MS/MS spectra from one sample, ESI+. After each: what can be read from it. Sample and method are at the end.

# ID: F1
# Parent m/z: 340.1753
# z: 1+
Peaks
79.055,96% C6H7+;
91.055,100% C7H7+;
95.073,36%;
103.053,59% C8H7+;
105.069,58% C8H9+;
117.070,36% C9H9+;
121.085,43% C5H13O3+;
128.061,92%;
129.070,81% C10H9+;
146.094,54%
Best ion formula, uncertain: C17H26NO6+. This ion alone may not settle the call. Retention time: 0.7 min.

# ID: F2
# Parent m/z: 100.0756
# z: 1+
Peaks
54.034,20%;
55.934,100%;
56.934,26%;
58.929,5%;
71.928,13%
Best ion formula, uncertain: C5H10NO+. Much of the strong signal is not assigned to this ion. Retention time: 0.7 min.

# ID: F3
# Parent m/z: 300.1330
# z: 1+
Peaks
51.022,17% C4H3+;
65.039,9% C5H5+;
77.039,100% C6H5+;
78.044,8%;
91.054,16% C7H7+;
93.058,14%;
94.064,4%;
95.070,4%;
117.055,4%;
119.061,9% C7H7N2+
Likely formula C16H17N3O3 ([M+H]+, ion C16H18N3O3+). Retention time: 0.7 min.

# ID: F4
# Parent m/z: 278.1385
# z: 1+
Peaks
53.038,35% C4H5+;
65.038,43% C5H5+;
67.041,25%;
67.055,33% C5H7+;
77.039,97% C6H5+;
79.054,36% C6H7+;
91.055,100% C7H7+;
92.059,30%;
120.079,26% C8H10N+;
127.056,27%
Likely formula C15H19NO4 ([M+H]+, ion C15H20NO4+). Retention time: 0.8 min.

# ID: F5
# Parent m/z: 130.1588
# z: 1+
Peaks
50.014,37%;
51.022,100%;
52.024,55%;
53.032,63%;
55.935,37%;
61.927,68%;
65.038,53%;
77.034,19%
Best ion formula, uncertain: C8H20N+. Much of the strong signal is not assigned to this ion. Retention time: 0.9 min.

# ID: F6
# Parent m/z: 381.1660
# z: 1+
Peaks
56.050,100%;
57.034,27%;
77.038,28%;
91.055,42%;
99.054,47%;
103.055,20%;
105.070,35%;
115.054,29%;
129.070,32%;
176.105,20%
Fragments with one fitting formula: 129.070 C10H9+, 115.054 C9H7+, 105.070 C8H9+, 91.055 C7H7+, 57.034 C3H5O+, 56.050 C3H6N+. Formula: undetermined. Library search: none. Retention time: 1.0 min.

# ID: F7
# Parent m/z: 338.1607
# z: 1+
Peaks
77.039,63% C6H5+;
79.054,51% C6H7+;
91.054,100% C7H7+;
94.061,75%;
106.065,70% C7H8N+;
107.049,57% C7H7O+;
115.055,65% C9H7+;
117.070,67% C9H9+;
122.059,52% C7H8NO+;
136.076,59% C8H10NO+
Best ion formula, uncertain: C17H24NO6+. A better scan would help confirm this. Retention time: 1.0 min.

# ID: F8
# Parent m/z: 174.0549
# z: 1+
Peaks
50.014,21%;
51.023,86% C4H3+;
55.018,27% C3H3O+;
63.023,38% C5H3+;
65.038,100% C5H5+;
66.032,15% C4H4N+;
74.015,13%;
77.038,13% C6H5+ (C4H3NO2 lost);
79.028,38%;
91.056,14%
Likely formula C10H7NO2 ([M+H]+, ion C10H8NO2+). Retention time: 1.0 min.

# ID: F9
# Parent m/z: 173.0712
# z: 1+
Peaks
50.017,21%;
51.024,75% C4H3+;
54.034,83% C3H4N+;
62.015,12%;
63.024,11% C5H3+;
65.039,100% C5H5+;
66.035,13%;
74.013,20%;
75.021,61%;
76.020,23%
Likely formula C10H8N2O ([M+H]+, ion C10H9N2O+). Retention time: 1.0 min.

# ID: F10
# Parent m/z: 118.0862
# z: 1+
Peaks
50.014,67%;
51.010,20%;
51.023,83% C4H3+ (CH9NO2 lost);
55.934,28%;
58.065,100% C3H8N+ (C2H4O2 lost);
61.008,24%;
62.016,25%;
63.024,39%;
65.025,20%;
66.033,25% C4H4N+ (CH8O2 lost)
Best ion formula, uncertain: C5H12NO2+. Retention time: 1.0 min.

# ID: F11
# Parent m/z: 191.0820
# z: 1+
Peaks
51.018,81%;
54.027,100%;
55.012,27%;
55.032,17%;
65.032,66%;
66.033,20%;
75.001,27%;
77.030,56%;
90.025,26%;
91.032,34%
The ion is C10H11N2O2+. A better scan would help confirm this. Much of the strong signal is not assigned to this ion. Retention time: 1.0 min.

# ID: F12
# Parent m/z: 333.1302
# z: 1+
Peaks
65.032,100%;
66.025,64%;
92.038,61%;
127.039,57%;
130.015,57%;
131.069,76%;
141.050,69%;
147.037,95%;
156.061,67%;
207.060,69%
Formula: undetermined. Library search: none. Retention time: 1.1 min.

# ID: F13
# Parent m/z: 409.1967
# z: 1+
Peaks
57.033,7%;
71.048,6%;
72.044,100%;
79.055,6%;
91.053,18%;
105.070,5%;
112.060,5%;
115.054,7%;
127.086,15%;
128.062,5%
Fragments with one fitting formula: 115.054 C9H7+, 79.055 C6H7+, 72.044 C3H6NO+, 57.033 C3H5O+. Formula: undetermined. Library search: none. Retention time: 1.2 min.

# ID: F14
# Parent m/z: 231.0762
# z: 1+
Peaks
51.025,19%;
65.039,86% C5H5+;
66.044,15%;
76.031,100%;
77.039,24% C6H5+;
89.039,66% C7H5+;
92.049,43% C6H6N+;
102.034,16% C7H4N+;
107.068,18%;
115.051,30% C4H7N2O2+
Best ion formula, uncertain: C12H11N2O3+. Retention time: 1.2 min.

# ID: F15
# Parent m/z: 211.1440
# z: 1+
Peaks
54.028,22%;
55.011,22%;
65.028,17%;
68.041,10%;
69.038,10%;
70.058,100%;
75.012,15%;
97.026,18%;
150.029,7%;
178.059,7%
Best ion formula, uncertain: C11H19N2O2+. A better scan would help confirm this. Much of the strong signal is not assigned to this ion. Retention time: 1.2 min.

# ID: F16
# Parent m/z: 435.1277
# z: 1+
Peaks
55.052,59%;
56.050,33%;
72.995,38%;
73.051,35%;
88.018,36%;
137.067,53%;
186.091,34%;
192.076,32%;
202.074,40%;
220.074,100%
Fragments with one fitting formula: 56.050 C3H6N+, 55.052 C4H7+. Formula: undetermined. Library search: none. Retention time: 1.2 min.

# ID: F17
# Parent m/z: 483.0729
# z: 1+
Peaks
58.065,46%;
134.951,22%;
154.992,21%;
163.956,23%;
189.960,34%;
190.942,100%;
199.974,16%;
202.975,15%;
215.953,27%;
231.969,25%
Likely inorganic or metal-containing ion. A better scan would help confirm this. Retention time: 1.3 min.

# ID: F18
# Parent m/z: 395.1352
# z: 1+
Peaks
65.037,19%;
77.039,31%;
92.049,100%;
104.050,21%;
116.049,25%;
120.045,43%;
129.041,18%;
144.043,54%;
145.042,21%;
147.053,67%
Fragments with one fitting formula: 92.049 C6H6N+, 77.039 C6H5+. Formula: undetermined. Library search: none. Retention time: 1.3 min.

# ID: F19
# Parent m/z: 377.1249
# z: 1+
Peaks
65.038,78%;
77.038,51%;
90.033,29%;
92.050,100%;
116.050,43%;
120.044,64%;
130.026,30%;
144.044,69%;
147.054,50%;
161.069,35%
Fragments with one fitting formula: 116.050 C8H6N+. Ranked ion formulas (unconfirmed): C18H22N2O5P+, score 0.43; C17H21N4O4S+, score 0.09. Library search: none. Retention time: 1.3 min.

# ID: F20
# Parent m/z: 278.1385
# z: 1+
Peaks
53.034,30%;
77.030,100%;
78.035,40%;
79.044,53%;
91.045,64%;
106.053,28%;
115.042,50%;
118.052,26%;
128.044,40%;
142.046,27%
The ion is C15H20NO4+. A better scan would help confirm this. Much of the strong signal is not assigned to this ion. Retention time: 1.3 min.

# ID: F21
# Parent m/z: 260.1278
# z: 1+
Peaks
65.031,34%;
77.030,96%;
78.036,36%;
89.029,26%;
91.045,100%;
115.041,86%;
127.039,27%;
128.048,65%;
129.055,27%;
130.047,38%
Best ion formula, uncertain: C15H18NO3+. A better scan would help confirm this. Much of the strong signal is not assigned to this ion. Retention time: 1.3 min.

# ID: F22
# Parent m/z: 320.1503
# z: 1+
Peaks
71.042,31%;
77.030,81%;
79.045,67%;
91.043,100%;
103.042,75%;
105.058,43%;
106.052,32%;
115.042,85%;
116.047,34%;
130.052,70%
Best ion formula, uncertain: C17H22NO5+. A better scan would help confirm this. Retention time: 1.3 min.

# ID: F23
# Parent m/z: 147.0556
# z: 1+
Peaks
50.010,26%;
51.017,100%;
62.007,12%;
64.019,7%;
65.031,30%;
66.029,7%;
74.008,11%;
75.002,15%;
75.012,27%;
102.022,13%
The ion is C8H7N2O+. A better scan would help confirm this. Much of the strong signal is not assigned to this ion. Retention time: 1.4 min.

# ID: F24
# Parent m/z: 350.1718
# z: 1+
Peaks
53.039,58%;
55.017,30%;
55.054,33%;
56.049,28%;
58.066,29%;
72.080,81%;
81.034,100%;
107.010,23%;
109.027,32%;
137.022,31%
Fragments with one fitting formula: 72.080 C4H10N+, 58.066 C3H8N+, 56.049 C3H6N+, 55.054 C4H7+, 55.017 C3H3O+, 53.039 C4H5+. Ranked ion formulas (unconfirmed): C14H28N3O5S+, score 0.08. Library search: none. Retention time: 1.4 min.

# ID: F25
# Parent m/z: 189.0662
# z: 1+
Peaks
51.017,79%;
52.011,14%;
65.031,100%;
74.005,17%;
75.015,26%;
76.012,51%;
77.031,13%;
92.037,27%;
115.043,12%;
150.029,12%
The ion is C10H9N2O2+. A better scan would help confirm this. Much of the strong signal is not assigned to this ion. Retention time: 1.4 min.

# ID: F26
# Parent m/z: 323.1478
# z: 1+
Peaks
55.018,19% C3H3O+;
55.056,20% C4H7+;
65.038,21% C5H5+;
67.054,22% C5H7+;
70.028,21%;
77.039,100% C6H5+;
91.053,48% C7H7+;
107.051,18%;
115.053,24% C9H7+;
128.062,30%
Best ion formula, uncertain: C17H23O6+. Retention time: 1.5 min.

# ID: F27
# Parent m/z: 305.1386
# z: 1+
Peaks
53.040,36% C4H5+;
77.039,100% C6H5+;
79.054,46% C6H7+;
91.053,73% C7H7+;
103.054,52% C8H7+;
105.068,35%;
115.054,78% C9H7+;
116.062,41%;
117.061,49%;
128.060,35%
Likely formula C17H20O5 ([M+H]+, ion C17H21O5+). A better scan would help confirm this. Retention time: 1.5 min.

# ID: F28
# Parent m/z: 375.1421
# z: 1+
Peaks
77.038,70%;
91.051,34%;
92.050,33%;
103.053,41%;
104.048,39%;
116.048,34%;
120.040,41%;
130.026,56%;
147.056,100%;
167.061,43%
Fragments with one fitting formula: 92.050 C6H6N+. Formula: undetermined. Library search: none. Retention time: 1.5 min.

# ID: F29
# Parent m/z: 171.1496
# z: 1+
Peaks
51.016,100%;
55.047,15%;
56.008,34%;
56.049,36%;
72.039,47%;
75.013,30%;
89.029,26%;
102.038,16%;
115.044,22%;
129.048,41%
Best ion formula, uncertain: C9H19N2O+. A better scan would help confirm this. Much of the strong signal is not assigned to this ion. Retention time: 1.5 min.

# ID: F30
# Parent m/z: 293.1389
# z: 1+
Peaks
65.038,48% C5H5+;
77.038,100% C6H5+;
91.054,66% C7H7+;
103.055,29% C8H7+;
105.070,21% C8H9+;
107.047,28%;
115.055,35% C9H7+;
121.064,20% C8H9O+;
128.063,34%;
129.069,18% C10H9+
Best ion formula, uncertain: C16H21O5+. A better scan would help confirm this. Retention time: 1.6 min.

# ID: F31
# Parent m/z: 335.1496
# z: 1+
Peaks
53.038,63% C4H5+;
71.049,32% C4H7O+;
77.039,51% C6H5+;
79.055,100% C6H7+;
91.053,60% C7H7+;
115.053,35% C9H7+;
116.059,33%;
128.062,61%;
129.068,34% C10H9+;
153.069,50% C12H9+
Likely formula C18H22O6 ([M+H]+, ion C18H23O6+). A better scan would help confirm this. Retention time: 1.6 min.

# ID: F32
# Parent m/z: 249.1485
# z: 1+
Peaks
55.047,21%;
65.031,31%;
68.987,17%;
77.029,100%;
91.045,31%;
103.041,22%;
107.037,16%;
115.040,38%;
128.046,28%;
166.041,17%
The ion is C15H21O3+. A better scan would help confirm this. Much of the strong signal is not assigned to this ion. Retention time: 1.6 min.

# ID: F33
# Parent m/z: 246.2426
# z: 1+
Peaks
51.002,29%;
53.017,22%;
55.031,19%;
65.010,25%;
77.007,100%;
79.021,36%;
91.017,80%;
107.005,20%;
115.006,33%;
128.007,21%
The ion is C14H32NO2+. A better scan would help confirm this. Much of the strong signal is not assigned to this ion. Retention time: 1.7 min.

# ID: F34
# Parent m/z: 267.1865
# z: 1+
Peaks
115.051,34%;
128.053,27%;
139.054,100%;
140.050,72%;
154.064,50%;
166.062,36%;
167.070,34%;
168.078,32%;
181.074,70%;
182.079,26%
Reads as calcium adduct ion (CaC14H29NO+). Retention time: 1.7 min.

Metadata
Source: Antarctic bacteria
Instrument: Agilent QTOF
Treatment: lipopolysaccharide (LPS)
Medium: ES
Project: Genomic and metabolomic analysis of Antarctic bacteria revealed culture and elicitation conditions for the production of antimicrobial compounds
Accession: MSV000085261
